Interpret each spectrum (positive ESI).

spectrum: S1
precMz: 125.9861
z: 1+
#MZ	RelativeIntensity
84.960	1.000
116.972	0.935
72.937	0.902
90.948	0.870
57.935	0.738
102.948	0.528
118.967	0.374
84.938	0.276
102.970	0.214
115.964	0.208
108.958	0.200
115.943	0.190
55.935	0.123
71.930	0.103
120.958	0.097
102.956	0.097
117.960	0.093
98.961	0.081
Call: Likely inorganic or metal-containing ion. Retention 853 s.

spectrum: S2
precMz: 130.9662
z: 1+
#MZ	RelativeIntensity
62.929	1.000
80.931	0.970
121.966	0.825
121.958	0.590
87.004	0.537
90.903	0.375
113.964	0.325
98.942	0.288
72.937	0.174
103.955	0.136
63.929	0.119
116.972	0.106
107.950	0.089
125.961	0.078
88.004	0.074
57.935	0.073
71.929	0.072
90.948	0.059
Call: Likely inorganic or metal-containing ion. Retention 848 s.

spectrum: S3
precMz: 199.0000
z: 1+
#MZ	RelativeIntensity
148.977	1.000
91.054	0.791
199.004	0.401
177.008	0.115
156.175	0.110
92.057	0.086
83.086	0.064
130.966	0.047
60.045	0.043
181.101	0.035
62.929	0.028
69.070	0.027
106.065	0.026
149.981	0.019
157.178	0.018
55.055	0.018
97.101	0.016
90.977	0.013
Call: Not annotated. Retention 830 s.

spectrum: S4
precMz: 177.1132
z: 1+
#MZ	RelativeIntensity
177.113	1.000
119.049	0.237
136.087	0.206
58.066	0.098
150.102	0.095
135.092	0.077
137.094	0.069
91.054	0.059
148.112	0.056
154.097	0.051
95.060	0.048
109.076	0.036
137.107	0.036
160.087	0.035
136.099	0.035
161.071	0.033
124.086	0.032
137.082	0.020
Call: The ion is C9H13N4+. Retention 828 s.
Fragment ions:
- m/z 177.113 C9H13N4+ precursor
- m/z 160.087 C9H10N3+ loss of NH3
- m/z 150.102 C8H12N3+ loss of HCN
- m/z 137.107 C8H13N2+ loss of CN2
- m/z 137.094 C7H11N3+•
- m/z 137.082 C6H9N4+ loss of C3H4
- m/z 136.099 C8H12N2+•
- m/z 136.087 C7H10N3+ loss of C2H3N
- m/z 135.092 C8H11N2+ loss of CH2N2
- m/z 124.086 C6H10N3+ loss of C3H3N
- m/z 109.076 C6H9N2+ loss of C3H4N2
- m/z 95.060 C5H7N2+ loss of C4H6N2
- m/z 91.054 C7H7+ loss of C2H6N4
- m/z 58.066 C3H8N+

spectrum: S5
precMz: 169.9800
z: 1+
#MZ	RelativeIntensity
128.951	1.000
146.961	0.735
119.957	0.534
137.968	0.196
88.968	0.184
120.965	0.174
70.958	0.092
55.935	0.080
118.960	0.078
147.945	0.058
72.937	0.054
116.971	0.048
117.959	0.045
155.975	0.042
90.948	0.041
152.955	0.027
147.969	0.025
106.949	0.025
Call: Likely inorganic or metal-containing ion. Retention 837 s.

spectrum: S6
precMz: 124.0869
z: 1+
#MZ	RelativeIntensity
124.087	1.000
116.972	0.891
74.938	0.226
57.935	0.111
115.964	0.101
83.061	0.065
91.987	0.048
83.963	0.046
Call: Likely inorganic or metal-containing ion. Retention 789 s.

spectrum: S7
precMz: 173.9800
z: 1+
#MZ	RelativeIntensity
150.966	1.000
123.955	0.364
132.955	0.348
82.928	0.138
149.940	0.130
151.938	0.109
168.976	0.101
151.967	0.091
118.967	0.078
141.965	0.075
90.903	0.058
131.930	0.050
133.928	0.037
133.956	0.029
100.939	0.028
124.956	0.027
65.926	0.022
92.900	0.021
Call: Likely inorganic or metal-containing ion. Retention 843 s.

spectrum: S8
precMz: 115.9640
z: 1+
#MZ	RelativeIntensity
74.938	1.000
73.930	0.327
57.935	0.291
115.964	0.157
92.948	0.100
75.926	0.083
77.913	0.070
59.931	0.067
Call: Likely inorganic or metal-containing ion. Retention 741 s.

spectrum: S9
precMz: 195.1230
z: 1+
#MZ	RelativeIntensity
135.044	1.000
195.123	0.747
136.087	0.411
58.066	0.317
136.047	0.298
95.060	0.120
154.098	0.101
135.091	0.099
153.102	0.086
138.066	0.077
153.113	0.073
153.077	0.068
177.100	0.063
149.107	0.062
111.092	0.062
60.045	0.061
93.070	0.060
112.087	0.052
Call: Best ion formula, uncertain: C9H15N4O+. Another ion of the same compound would help confirm this. Retention 827 s.

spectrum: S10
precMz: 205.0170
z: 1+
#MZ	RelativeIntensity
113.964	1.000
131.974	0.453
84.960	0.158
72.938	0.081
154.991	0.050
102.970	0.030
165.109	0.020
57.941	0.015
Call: Likely inorganic or metal-containing ion. Retention 869 s.

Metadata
MS platform: Q Exactive
Run type: blank
Method: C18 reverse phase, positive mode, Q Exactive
Data set: ONR Primary - Stool
Keywords: metabolomics, GNPS, Humans, Sleep
Repository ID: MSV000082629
